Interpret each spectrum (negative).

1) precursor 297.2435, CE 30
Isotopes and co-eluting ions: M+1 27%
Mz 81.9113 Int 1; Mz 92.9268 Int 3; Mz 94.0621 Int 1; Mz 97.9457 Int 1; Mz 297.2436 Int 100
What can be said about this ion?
Ion formula C18H33O3-; adduct and structure open. A better scan would help confirm this. Elutes at 1.0 min.

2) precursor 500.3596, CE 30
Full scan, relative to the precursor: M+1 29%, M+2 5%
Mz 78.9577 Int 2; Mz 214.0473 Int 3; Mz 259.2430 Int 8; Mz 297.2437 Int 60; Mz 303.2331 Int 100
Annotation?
Tentative composition C27H50NO7-. A better scan would help confirm this. Much of the strong signal is not assigned to this ion. Elutes at 1.0 min.

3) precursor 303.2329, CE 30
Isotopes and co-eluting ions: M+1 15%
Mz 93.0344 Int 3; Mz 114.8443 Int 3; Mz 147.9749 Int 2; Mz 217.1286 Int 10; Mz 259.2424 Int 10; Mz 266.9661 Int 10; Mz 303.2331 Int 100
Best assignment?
Mass differences fit CO2 to 259.2424. No formula scored well. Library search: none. Elutes at 1.1 min.

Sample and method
Organism: Homo sapiens
MS platform: Thermo Q Exactive HF hybrid Orbitrap
Sample: treatment: fatty acid supplementation; mass range: lowmz; material: iPSC-derived cardiomyocytes; time: 12 days; method: reversed phase C18, negative mode; genotype: HADHA mutant
Study: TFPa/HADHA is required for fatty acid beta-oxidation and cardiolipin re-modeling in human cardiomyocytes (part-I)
